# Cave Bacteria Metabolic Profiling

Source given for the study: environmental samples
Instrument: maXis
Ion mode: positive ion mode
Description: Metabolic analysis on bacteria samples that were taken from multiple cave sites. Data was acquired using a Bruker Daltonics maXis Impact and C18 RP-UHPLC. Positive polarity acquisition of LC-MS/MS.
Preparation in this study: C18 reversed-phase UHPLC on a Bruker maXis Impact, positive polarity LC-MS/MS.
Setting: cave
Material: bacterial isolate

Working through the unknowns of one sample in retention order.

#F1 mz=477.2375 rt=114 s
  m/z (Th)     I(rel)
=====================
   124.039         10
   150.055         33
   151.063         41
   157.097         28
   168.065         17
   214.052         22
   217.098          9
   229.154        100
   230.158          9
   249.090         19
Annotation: Main product ions: 229.154 C11H21N2O3+, 157.097 C7H13N2O2+, 151.063 C6H7N4O+, 150.055 C8H8NO2+. Likely formula C20H36N4O7S ([M+H]+, ion C20H37N4O7S+). Likely class: Polypeptides.
Ranked candidates for C20H36N4O7S [M+H]+: CCC(C)C(NC(=O)C1CCCN1C(=O)C(CCS(C)=O)NC(=O)C(N)C(C)O)C(=O)O (in silico): 8%; CC(C)CC(NC(=O)C1CCCN1C(=O)C(CCS(C)=O)NC(=O)C(N)C(C)O)C(=O)O (in silico): 3%; not listed: 89%

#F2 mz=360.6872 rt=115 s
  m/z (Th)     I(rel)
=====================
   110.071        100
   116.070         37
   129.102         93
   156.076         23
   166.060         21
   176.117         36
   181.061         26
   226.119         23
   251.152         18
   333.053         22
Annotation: By mass alone: 116.070 C5H10NO2+. No formula scored well. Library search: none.

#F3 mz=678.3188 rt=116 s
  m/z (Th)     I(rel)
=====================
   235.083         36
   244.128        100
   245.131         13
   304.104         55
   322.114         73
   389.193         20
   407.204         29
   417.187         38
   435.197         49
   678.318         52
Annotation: Ion formula probably C29H44N9O10+.

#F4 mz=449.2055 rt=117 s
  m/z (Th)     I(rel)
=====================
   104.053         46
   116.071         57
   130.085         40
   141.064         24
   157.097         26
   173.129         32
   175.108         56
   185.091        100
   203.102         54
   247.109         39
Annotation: Fragment formulas: 185.091 C8H13N2O3+, 116.071 C5H10NO2+. [M+H]+ of C18H32N4O7S; a weak lead is CSCCC(NC(=O)C(NC(=O)C(N)C(C)O)C(C)O)C(=O)N1CCCC1C(=O)O or something close to it.
Ranked candidates for C18H32N4O7S [M+H]+: CSCCC(NC(=O)C(NC(=O)C(N)C(C)O)C(C)O)C(=O)N1CCCC1C(=O)O: 55%; not listed: 45%

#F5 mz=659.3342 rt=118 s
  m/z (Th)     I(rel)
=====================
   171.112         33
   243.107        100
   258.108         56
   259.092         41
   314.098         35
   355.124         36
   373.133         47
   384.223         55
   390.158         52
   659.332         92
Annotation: Likely formula C27H46N8O11 ([M+H]+, ion C27H47N8O11+).
Ranked candidates for C27H46N8O11 [M+H]+: CCC(C)C(N)C(=O)NCC(=O)NC(C(=O)NC(CC(N)=O)C(=O)NC(CCC(N)=O)C(=O)NC(CCC(=O)O)C(=O)O)C(C)C (in silico): 16%; not listed: 84%

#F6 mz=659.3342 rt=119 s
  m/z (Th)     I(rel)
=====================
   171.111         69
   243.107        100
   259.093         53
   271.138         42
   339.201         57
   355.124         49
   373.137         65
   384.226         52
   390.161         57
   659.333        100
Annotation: Likely formula C27H46N8O11 ([M+H]+, ion C27H47N8O11+).
Ranked candidates for C27H46N8O11 [M+H]+: CCC(C)C(N)C(=O)NCC(=O)NC(C(=O)NC(CC(N)=O)C(=O)NC(CCC(N)=O)C(=O)NC(CCC(=O)O)C(=O)O)C(C)C (in silico): 16%; not listed: 84%

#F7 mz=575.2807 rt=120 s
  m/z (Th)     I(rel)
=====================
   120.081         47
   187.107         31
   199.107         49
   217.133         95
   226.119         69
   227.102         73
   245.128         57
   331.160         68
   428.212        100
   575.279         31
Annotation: Assigned ions: 226.119 C10H16N3O3+, 217.133 C13H17N2O+. [M+H]+ of C27H38N6O8; probably NC(=O)CCC(NC(=O)C1CCCN1C(=O)C1CCCN1C(=O)C(N)Cc1ccccc1)C(=O)NC(CO)C(=O)O or a near isomer. Likely class: Polypeptides.
Ranked candidates for C27H38N6O8 [M+H]+: NC(=O)CCC(NC(=O)C1CCCN1C(=O)C1CCCN1C(=O)C(N)Cc1ccccc1)C(=O)NC(CO)C(=O)O: 71%; not listed: 29%

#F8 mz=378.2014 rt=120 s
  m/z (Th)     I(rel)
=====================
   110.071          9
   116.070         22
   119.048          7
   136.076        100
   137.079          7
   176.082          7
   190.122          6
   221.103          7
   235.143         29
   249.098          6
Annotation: Main product ions: 235.143 C13H19N2O2+, 136.076 C8H10NO+, 116.070 C5H10NO2+. [M+H]+ of C19H27N3O5; probably Tyr-Val-Pro, CC(C)C(NC(=O)C(N)Cc1ccc(O)cc1)C(=O)N1CCCC1C(=O)O or a near isomer. Likely class: Carboxylic acids and derivatives.
Ranked candidates for C19H27N3O5 [M+H]+: Tyr-Val-Pro, CC(C)C(NC(=O)C(N)Cc1ccc(O)cc1)C(=O)N1CCCC1C(=O)O: 76%; not listed: 24%

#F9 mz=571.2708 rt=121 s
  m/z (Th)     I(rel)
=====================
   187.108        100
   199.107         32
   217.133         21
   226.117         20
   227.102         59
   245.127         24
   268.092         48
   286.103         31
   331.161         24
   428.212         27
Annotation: No formula scored well. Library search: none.

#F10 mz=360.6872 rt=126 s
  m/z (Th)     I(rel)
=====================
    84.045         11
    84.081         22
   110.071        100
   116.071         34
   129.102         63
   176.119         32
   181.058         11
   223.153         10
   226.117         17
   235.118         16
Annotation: By mass alone: 116.071 C5H10NO2+, 84.081 C5H10N+, 84.045 C4H6NO+. No formula scored well. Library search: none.

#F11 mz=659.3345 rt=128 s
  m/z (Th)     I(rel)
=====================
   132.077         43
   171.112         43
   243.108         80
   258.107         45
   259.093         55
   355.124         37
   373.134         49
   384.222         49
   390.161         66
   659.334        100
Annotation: Main product ions: 171.112 C8H15N2O2+, 132.077 C4H10N3O2+. Likely formula C27H46N8O11 ([M+H]+, ion C27H47N8O11+).
Ranked candidates for C27H46N8O11 [M+H]+: CCC(C)C(N)C(=O)NCC(=O)NC(C(=O)NC(CC(N)=O)C(=O)NC(CCC(N)=O)C(=O)NC(CCC(=O)O)C(=O)O)C(C)C (in silico): 16%; not listed: 84%

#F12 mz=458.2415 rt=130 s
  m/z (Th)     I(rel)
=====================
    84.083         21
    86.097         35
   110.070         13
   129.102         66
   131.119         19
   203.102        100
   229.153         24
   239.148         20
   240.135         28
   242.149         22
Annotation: By mass alone: 86.097 C5H12N+, 84.083 C5H10N+. No formula scored well. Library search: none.

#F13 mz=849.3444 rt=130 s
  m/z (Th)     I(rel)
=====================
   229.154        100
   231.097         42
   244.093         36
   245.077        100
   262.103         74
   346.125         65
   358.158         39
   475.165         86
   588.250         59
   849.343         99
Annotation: No formula scored well. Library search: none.

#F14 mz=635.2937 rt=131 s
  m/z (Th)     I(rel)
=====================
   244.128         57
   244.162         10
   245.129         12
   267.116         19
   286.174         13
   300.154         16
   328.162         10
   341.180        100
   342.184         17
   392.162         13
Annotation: No formula scored well. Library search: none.

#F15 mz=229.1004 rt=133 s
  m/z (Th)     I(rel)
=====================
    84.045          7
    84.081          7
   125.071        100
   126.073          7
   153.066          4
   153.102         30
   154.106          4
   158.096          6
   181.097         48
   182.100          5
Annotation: Neutral losses: CH4S to 181.097. Assigned ions: 181.097 C9H13N2O2+, 153.102 C8H13N2O+, 125.071 C6H9N2O+, 84.081 C5H10N+, 84.045 C4H6NO+. [M+H]+ of C10H16N2O2S; a weak lead is cyclo(methionylpropyl), CSCCC1NC(=O)C2CCCN2C1=O or something close to it.
Ranked candidates for C10H16N2O2S [M+H]+: cyclo(methionylpropyl), CSCCC1NC(=O)C2CCCN2C1=O: 55%; not listed: 45%
